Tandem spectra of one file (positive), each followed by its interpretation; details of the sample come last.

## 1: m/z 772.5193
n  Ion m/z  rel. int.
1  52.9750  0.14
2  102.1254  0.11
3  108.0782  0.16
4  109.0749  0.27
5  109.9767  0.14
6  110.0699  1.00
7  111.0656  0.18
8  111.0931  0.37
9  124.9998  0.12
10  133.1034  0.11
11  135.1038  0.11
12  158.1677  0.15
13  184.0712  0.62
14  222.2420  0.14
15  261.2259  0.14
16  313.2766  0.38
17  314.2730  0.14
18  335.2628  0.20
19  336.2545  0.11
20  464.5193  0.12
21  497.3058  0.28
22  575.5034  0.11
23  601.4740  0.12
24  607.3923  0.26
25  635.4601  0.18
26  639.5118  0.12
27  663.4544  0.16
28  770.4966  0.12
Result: Not annotated. Elutes at 11.8 min.

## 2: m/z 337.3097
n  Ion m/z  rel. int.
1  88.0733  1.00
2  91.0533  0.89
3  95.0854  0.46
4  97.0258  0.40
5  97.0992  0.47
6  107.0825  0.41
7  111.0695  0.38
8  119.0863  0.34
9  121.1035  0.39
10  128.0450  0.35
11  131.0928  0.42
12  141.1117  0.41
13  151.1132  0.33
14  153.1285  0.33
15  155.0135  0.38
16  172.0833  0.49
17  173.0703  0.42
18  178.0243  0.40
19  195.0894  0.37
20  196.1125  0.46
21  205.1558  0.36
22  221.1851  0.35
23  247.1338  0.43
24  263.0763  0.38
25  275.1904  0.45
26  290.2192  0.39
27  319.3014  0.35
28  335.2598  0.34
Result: Ion formula probably C22H41O2+. Some main peaks are unassigned, so the spectrum may be mixed. Elutes at 10.4 min.

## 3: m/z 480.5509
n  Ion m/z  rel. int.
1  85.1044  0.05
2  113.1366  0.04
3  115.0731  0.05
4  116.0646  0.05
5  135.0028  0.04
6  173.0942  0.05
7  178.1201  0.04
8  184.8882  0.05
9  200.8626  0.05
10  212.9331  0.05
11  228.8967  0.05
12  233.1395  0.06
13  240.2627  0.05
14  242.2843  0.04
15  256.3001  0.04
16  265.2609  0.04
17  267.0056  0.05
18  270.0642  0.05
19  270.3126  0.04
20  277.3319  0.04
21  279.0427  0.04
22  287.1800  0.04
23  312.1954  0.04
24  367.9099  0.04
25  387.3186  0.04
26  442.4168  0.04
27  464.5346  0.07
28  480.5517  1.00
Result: Ion formula probably C33H70N+. Elutes at 13.2 min.

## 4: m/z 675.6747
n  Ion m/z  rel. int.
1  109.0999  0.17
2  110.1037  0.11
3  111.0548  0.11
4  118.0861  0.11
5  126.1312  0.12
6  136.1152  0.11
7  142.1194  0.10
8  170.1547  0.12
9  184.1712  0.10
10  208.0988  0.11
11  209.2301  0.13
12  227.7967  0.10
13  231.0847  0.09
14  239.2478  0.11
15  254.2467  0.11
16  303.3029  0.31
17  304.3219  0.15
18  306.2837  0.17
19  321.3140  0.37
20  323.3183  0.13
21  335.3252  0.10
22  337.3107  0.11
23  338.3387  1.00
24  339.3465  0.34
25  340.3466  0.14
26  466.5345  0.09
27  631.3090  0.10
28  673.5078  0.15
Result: The ion at 338.3387 would be the monomer if this is a proton-bound dimer. Fragments with one fitting formula: 170.1547 C10H20NO+, 118.0861 C5H12NO2+, 111.0548 C5H7N2O+. Elutes at 10.1 min.

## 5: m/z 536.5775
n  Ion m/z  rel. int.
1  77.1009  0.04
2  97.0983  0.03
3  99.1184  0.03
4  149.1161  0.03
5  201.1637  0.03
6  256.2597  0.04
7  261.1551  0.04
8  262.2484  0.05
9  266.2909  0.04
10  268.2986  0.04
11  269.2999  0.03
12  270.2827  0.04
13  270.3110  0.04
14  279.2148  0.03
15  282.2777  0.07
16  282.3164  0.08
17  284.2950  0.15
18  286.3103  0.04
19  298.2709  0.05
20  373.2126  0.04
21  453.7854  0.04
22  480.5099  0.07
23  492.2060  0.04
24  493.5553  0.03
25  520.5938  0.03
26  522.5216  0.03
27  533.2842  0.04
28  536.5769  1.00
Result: Ion formula probably C36H74NO+. Elutes at 10.6 min.

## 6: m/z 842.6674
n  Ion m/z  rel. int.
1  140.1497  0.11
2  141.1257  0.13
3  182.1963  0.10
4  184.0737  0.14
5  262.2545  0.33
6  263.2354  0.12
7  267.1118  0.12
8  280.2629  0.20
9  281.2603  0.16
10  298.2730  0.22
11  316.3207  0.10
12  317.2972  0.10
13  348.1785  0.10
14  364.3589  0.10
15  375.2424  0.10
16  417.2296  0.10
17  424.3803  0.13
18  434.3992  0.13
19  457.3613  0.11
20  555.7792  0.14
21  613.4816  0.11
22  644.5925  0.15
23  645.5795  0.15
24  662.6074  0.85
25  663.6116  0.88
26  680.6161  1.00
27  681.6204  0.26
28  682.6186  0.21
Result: Composition C48H92NO10+; not identified further. This scan alone may not settle the call. Elutes at 10.1 min.
Fragment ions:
  663.6116: C46H79O2+
  662.6074: C42H80NO4+
  645.5795: C42H77O4+
  644.5925: C46H76O+•
  434.3992: C28H52NO2+
  424.3803: C26H50NO3+
  417.2296: C24H33O6+
  364.3589: C24H46NO+
  316.3207: C19H42NO2+
  280.2629: C18H34NO+
  267.1118: C13H17NO5+•
  262.2545: C18H32N+
  184.0737: C9H12O4+•

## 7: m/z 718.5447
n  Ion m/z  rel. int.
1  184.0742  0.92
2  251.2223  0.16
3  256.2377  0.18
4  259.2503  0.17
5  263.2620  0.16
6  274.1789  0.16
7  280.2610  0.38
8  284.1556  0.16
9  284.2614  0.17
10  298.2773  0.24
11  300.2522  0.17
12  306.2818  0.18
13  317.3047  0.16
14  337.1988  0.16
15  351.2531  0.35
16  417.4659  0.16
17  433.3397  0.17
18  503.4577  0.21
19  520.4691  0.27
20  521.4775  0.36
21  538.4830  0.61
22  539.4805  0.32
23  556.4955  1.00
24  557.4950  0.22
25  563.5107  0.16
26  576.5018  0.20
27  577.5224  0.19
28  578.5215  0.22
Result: Losses from the precursor: C6H12O6 to 538.4830. Elutes at 9.6 min.

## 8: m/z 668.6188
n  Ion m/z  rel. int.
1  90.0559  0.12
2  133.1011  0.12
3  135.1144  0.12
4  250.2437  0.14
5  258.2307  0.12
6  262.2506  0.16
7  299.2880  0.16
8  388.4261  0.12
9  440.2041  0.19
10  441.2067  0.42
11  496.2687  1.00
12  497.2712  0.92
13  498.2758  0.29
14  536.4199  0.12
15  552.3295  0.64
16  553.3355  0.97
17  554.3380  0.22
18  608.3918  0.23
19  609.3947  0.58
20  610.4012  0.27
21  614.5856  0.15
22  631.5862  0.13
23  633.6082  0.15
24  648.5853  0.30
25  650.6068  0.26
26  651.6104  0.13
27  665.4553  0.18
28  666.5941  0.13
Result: Ion formula probably C41H82NO5+. Some main peaks are unassigned, so the spectrum may be mixed. Elutes at 12.0 min.

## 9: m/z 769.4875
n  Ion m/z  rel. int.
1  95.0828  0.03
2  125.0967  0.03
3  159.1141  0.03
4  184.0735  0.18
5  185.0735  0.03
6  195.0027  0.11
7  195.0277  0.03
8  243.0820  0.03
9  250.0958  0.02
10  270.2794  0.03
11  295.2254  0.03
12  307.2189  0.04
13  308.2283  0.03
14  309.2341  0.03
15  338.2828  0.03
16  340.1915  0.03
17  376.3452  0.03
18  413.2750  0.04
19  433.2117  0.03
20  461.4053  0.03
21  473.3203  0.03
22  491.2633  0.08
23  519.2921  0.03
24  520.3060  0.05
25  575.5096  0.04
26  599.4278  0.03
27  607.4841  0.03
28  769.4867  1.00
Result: Fragments with one fitting formula: 125.0967 C8H13O+. Elutes at 10.0 min.

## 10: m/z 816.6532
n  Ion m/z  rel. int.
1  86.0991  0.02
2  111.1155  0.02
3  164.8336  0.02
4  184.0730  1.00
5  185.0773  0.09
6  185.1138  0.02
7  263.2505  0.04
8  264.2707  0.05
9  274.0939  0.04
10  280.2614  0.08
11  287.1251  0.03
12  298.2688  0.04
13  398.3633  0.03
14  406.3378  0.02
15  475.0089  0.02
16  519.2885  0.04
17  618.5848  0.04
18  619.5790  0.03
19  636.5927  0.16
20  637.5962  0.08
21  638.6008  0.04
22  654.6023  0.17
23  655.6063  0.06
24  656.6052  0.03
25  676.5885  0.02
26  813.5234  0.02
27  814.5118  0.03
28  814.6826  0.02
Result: Losses from the precursor: C6H10O5 to 654.6023, C6H12O6 to 636.5927. Elutes at 9.2 min.

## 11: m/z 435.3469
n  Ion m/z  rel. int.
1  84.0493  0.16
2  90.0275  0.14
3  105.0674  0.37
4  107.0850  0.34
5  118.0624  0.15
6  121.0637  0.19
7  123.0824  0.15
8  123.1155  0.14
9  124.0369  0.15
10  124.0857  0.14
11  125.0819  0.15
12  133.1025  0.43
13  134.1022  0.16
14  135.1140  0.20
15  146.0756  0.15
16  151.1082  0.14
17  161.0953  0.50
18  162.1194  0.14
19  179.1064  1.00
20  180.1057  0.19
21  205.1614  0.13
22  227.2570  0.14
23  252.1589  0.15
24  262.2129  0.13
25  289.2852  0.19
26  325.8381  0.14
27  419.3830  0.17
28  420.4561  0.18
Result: Composition C27H47O4+; not identified further. Some main peaks are unassigned, so the spectrum may be mixed. Elutes at 10.5 min.

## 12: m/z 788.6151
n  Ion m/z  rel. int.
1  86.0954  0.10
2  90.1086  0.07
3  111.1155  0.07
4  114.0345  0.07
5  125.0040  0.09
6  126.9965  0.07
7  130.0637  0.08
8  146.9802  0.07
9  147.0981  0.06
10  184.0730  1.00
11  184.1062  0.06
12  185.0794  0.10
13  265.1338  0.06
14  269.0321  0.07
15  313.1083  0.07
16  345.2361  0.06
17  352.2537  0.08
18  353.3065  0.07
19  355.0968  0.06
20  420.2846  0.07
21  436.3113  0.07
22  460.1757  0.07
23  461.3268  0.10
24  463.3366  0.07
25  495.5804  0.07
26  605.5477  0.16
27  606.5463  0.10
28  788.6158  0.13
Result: Likely formula C44H86NO8P ([M+H]+, ion C44H87NO8P+). Elutes at 8.6 min.
Fragment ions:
  788.6158: precursor
  606.5463: C38H72NO4+
  353.3065: C22H41O3+
  184.0730: C5H15NO4P+

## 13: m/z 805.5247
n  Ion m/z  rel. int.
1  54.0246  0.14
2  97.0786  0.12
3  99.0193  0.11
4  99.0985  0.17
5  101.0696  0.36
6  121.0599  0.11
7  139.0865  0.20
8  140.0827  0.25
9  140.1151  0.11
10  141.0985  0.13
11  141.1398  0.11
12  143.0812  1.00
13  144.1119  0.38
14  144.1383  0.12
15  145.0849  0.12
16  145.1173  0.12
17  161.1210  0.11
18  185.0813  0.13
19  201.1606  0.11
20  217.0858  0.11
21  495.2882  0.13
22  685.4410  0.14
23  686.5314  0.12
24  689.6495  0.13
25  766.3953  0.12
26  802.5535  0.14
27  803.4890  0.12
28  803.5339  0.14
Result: Fragments with one fitting formula: 143.0812 C6H11N2O2+, 99.0193 C3H3N2O2+. Elutes at 12.0 min.

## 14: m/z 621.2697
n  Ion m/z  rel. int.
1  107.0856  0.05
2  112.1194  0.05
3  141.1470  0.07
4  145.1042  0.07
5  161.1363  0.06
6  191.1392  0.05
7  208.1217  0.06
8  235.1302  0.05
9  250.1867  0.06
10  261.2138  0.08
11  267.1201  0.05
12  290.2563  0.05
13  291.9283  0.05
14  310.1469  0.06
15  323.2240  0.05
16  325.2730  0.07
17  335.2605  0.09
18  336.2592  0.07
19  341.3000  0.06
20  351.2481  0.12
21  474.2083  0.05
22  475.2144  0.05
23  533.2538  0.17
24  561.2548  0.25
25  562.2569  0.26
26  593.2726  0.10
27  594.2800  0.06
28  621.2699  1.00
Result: Losses from the precursor: C6H10O4 to 475.2144. Fragments with one fitting formula: 107.0856 C8H11+. Elutes at 9.0 min.

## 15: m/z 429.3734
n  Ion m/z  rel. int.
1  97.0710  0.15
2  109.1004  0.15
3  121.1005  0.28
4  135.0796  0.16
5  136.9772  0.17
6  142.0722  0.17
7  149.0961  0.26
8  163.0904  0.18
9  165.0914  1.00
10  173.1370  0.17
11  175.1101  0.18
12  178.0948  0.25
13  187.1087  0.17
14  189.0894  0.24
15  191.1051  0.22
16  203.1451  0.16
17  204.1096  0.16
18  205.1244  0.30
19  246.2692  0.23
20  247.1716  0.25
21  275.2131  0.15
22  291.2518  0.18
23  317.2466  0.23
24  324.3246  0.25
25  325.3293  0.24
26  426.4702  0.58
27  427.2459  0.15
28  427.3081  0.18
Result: Ion formula probably C29H49O2+. Some main peaks are unassigned, so the spectrum may be mixed. Elutes at 11.2 min.

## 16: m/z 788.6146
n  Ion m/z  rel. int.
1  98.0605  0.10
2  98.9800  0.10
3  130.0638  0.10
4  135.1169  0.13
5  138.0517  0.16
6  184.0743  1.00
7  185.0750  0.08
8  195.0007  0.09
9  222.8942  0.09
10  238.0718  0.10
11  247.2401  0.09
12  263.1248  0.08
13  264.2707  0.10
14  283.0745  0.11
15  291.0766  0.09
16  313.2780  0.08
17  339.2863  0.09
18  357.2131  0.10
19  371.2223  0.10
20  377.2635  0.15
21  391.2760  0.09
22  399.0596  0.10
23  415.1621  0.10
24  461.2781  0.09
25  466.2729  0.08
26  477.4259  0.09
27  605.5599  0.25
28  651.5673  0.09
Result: Ion formula probably C44H87NO8P+. Likely class: Glycerophospholipids. Elutes at 8.1 min.
Fragment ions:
  651.5673: C37H80O6P+
  371.2223: C23H31O4+
  238.0718: C11H12NO5+
  184.0743: C5H15NO4P+
  135.1169: C10H15+
  98.0605: C5H8NO+

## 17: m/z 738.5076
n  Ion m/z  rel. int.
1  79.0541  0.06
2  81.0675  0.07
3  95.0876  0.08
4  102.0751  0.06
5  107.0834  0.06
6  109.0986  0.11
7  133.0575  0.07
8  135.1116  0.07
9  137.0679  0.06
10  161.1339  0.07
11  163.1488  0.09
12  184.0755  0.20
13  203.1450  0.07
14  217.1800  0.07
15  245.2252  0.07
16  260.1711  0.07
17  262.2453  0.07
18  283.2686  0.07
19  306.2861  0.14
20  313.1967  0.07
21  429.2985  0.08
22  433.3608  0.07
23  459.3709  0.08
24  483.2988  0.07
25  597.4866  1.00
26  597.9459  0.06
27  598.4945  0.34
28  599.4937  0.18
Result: Composition C41H73NO8P+; not identified further. Elutes at 10.6 min.

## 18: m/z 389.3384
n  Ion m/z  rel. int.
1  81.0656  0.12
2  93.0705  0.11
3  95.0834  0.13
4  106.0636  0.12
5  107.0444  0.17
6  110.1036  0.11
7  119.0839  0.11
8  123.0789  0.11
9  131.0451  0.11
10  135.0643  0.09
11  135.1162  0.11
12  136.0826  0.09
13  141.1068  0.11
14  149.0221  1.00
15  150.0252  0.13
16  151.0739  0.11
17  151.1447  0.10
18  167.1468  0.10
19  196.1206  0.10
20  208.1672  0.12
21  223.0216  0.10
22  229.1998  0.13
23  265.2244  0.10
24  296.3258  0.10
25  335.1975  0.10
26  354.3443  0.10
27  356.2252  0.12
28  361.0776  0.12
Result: Fragments with one fitting formula: 93.0705 C7H9+. Elutes at 10.1 min.

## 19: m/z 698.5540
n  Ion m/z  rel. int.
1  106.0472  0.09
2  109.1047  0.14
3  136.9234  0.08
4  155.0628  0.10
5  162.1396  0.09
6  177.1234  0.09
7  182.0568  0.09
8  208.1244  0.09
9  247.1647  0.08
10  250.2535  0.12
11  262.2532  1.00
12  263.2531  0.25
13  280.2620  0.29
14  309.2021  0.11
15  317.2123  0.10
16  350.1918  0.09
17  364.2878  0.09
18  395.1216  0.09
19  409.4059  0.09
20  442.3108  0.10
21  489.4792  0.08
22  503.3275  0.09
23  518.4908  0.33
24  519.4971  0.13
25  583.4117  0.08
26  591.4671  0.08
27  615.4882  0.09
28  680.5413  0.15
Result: Likely the lipid HexCer 34:2;O2 (C40H75NO8, [M+H]+). Elutes at 10.7 min.

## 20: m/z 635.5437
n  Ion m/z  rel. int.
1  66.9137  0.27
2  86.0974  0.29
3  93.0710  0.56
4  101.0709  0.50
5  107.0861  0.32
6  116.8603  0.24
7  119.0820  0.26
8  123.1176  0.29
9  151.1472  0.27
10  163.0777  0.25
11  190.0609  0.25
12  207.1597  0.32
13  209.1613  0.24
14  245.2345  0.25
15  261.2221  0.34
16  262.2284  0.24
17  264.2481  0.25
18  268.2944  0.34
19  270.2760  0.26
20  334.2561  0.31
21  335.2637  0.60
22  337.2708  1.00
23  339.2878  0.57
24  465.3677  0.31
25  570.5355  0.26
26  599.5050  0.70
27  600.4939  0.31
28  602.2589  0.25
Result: Fragments with one fitting formula: 123.1176 C9H15+, 119.0820 C4H11N2O2+, 107.0861 C8H11+, 101.0709 C4H9N2O+, 86.0974 C5H12N+. Elutes at 11.2 min.

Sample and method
Source given for the study: Homo sapiens
MS platform: maXis
Study design: Co-cultures of cystic fibrosis sputum samples with fermented food samples were grown in the WinCF system. Designs include fermented foods alone, sputum alone, sputum with food, and fermented foods at varying pH.
Food sample: FF13
Material: fermented food
Data set: CF Sputum vs. Food
Accession: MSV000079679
